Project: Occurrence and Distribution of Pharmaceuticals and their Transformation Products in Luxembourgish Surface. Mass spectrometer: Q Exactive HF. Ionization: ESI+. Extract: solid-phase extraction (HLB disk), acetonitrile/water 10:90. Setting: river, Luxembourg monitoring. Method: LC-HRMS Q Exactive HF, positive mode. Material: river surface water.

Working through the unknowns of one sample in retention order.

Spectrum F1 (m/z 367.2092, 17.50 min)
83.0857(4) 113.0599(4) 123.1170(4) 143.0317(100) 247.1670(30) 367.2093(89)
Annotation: Ion C18H32NaO6+, likely [M+Na]+ of C18H32O6; structure open.
Peaks:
- 113.0599 C6H9O2+
- 143.0317 C4H8NaO4+
- 247.1670 C14H24NaO2+
- 367.2093 precursor

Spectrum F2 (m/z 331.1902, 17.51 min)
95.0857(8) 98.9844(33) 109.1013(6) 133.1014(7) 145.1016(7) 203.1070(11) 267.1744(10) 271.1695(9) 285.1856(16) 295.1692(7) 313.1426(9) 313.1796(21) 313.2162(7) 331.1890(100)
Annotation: Losses from the precursor: H2O to 313.1796, CH2O2 to 285.1856, C2H4O2 to 271.1695, CH2O2 + H2O to 267.1744. Low-mass fragments fit 145.1016 C11H13+, 133.1014 C10H13+, 109.1013 C8H13+, 95.0857 C7H11+.

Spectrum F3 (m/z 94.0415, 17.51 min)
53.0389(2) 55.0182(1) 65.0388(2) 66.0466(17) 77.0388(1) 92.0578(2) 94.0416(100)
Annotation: Losses from the precursor: CO to 66.0466. Low-mass fragments fit 77.0388 C6H5+, 65.0388 C5H5+, 53.0389 C4H5+.

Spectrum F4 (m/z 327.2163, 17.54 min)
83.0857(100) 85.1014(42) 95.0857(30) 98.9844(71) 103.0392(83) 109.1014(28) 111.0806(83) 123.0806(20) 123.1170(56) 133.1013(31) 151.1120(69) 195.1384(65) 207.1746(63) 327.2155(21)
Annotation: Ranked ion formulas (unconfirmed): C18H31O5+, score 0.81. If C18H31O5+: main product ions: 207.1746 C14H23O+, 195.1384 C12H19O2+, 151.1120 C10H15O+, 133.1013 C10H13+, 123.1170 C9H15+, 123.0806 C8H11O+, 111.0806 C7H11O+, 109.1014 C8H13+, 103.0392 C4H7O3+, 95.0857 C7H11+, 85.1014 C6H13+, 83.0857 C6H11+.

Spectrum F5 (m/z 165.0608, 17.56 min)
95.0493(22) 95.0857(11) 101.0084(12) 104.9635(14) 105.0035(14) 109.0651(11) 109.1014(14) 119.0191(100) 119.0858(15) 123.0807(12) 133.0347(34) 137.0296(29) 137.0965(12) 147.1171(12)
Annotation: Probably not a sample metabolite as such: magnesium adduct ion, MgC4H13O5+.

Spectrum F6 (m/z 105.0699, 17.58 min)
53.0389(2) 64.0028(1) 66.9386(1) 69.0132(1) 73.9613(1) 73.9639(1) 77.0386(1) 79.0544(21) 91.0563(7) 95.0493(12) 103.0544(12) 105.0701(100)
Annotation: Ion formula C8H9+; adduct and structure open.

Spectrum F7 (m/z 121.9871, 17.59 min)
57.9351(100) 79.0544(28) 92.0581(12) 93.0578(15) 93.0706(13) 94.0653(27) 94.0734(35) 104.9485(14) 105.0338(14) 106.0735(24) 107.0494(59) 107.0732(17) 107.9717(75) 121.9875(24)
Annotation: Reads as inorganic or metal-containing ion. This scan alone may not settle the call.

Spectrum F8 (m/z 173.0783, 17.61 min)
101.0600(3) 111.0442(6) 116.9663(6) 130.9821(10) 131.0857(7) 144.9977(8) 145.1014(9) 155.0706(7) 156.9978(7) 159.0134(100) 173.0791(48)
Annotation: Ion formula probably C6H14NaO4+. Another ion of the same compound would help confirm this.

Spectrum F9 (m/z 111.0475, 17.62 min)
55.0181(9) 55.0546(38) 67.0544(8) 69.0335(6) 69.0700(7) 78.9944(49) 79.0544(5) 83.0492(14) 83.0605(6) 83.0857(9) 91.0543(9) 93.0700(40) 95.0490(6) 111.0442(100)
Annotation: Not annotated.

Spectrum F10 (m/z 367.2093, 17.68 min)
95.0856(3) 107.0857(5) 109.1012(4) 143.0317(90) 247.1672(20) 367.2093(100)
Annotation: Ion C18H32NaO6+, likely [M+Na]+ of C18H32O6; structure open.
Peaks:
- 107.0857 C8H11+
- 109.1012 C8H13+
- 143.0317 C4H8NaO4+
- 247.1672 C14H24NaO2+
- 367.2093 precursor

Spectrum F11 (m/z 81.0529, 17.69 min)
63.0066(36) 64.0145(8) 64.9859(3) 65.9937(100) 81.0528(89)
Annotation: Ion formula probably C5H6N+. What was isolated is the M+1 isotope of that ion.

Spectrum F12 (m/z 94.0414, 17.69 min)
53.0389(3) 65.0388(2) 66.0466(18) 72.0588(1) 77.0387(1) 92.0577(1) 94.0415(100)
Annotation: Losses from the precursor: CO to 66.0466. Low-mass fragments fit 77.0387 C6H5+, 65.0388 C5H5+, 53.0389 C4H5+.

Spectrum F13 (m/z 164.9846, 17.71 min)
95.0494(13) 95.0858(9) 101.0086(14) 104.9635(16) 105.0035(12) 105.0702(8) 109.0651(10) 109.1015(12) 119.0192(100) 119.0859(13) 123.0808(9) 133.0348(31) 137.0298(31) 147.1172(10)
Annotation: Losses from the precursor: C2H4O2 to 104.9635.

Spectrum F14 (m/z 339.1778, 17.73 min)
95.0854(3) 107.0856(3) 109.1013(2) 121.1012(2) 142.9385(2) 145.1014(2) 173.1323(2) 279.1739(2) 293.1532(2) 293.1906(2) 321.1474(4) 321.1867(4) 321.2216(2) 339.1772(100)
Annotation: Low-mass fragments fit 173.1323 C13H17+, 145.1014 C11H13+, 121.1012 C9H13+, 109.1013 C8H13+, 107.0856 C8H11+, 95.0854 C7H11+.

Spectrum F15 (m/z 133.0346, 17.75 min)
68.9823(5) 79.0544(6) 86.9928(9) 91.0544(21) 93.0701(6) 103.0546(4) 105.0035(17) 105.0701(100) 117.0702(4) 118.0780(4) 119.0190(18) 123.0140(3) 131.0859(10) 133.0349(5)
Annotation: Probably not a sample metabolite as such: magnesium adduct ion, MgC3H9O4+. This scan alone may not settle the call.

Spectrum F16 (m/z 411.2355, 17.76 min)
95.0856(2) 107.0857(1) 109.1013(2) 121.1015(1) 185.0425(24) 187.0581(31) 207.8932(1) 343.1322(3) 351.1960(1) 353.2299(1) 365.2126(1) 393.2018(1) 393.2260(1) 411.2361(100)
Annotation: Ion formula probably C20H36NaO7+.
Peaks:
- 95.0856 C7H11+
- 109.1013 C8H13+
- 185.0425 C6H10NaO5+
- 187.0581 C6H12NaO5+
- 411.2361 precursor

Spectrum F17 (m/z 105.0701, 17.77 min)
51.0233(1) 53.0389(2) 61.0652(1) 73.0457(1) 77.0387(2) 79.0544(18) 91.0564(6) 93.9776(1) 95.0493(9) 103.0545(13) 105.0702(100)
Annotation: Ion formula C8H9+; adduct and structure open.

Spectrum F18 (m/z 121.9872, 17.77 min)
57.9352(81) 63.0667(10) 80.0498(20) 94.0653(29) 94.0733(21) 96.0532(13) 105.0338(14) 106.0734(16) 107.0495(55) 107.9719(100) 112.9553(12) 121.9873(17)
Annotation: Reads as inorganic or metal-containing ion. This scan alone may not settle the call.

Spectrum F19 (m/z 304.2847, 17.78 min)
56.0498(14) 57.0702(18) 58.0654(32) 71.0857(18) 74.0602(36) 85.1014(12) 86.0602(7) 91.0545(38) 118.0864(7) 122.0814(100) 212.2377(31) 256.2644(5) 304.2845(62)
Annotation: Tentatively N,N-bis(2-hydroxyethyl)tridecan-1-amine oxide, CCCCCCCCCCCCC[N+]([O-])(CCO)CCO or a related isomer (C17H37NO3, [M+H]+).
Candidates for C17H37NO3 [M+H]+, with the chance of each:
- N,N-bis(2-hydroxyethyl)tridecan-1-amine oxide, CCCCCCCCCCCCC[N+]([O-])(CCO)CCO: 0.53
- other: 0.47
Peaks:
- 56.0498 C3H6N+
- 57.0702 C4H9+
- 58.0654 C3H8N+
- 71.0857 C5H11+
- 74.0602 C3H8NO+
- 85.1014 C6H13+
- 86.0602 C4H8NO+
- 91.0545 C7H7+
- 118.0864 C5H12NO2+
- 122.0814 C4H12NO3+
- 212.2377 C14H30N+
- 256.2644 C16H34NO+
- 304.2845 precursor

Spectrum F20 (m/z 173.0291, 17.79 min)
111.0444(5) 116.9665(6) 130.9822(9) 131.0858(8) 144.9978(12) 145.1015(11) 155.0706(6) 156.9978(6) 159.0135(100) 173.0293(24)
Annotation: Losses from the precursor: C2H4 to 144.9978.

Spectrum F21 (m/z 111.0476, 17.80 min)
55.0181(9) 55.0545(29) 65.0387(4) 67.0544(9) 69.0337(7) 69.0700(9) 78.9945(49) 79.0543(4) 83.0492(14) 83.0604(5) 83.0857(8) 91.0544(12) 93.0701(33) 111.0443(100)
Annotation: No confident match or formula.

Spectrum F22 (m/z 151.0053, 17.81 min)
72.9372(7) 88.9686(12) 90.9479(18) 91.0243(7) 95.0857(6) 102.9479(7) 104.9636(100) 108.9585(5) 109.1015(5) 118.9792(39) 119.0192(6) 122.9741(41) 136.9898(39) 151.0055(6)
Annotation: Reads as inorganic or metal-containing ion.

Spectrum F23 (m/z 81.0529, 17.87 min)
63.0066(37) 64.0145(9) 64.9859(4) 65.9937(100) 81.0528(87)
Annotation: Ion formula probably C5H6N+. What was isolated is the M+1 isotope of that ion.

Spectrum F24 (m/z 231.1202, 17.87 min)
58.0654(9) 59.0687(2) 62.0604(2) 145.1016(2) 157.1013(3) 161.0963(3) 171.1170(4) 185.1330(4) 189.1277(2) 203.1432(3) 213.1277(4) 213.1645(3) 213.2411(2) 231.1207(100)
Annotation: Low-mass fragments fit 171.1170 C13H15+, 157.1013 C12H13+, 145.1016 C11H13+, 62.0604 C2H8NO+, 58.0654 C3H8N+.

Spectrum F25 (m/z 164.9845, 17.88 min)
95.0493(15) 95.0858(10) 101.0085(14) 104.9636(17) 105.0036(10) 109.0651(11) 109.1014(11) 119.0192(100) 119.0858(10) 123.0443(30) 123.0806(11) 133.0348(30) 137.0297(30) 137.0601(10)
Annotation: Losses from the precursor: C2H4O2 to 104.9636.

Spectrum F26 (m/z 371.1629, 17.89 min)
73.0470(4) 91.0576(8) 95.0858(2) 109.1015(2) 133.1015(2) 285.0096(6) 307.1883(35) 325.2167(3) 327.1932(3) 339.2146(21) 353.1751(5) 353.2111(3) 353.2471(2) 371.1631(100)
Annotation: Low-mass fragments fit 133.1015 C10H13+, 109.1015 C8H13+, 95.0858 C7H11+.

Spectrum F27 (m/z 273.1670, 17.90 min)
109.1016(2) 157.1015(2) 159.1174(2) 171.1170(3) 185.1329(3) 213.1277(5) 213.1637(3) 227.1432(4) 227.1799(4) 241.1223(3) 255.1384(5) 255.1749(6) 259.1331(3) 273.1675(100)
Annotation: Low-mass fragments fit 171.1170 C13H15+, 159.1174 C12H15+, 157.1015 C12H13+, 109.1016 C8H13+.

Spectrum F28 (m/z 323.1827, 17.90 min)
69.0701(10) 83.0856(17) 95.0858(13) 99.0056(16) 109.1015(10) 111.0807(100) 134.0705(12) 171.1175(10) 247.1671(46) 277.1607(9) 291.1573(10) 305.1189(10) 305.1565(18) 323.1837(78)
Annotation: Ion C16H28NaO5+, likely [M+Na]+ of C16H28O5; structure open.
Peaks:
- 69.0701 C5H9+
- 83.0856 C6H11+
- 95.0858 C7H11+
- 99.0056 C2H4NaO3+
- 109.1015 C8H13+
- 111.0807 C7H11O+
- 171.1175 C13H15+
- 247.1671 C14H24NaO2+
- 291.1573 C15H24NaO4+
- 323.1837 precursor

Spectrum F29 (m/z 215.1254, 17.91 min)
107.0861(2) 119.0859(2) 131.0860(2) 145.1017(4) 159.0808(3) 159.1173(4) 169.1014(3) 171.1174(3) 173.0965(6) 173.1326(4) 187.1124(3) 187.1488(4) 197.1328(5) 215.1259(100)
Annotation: Not annotated.
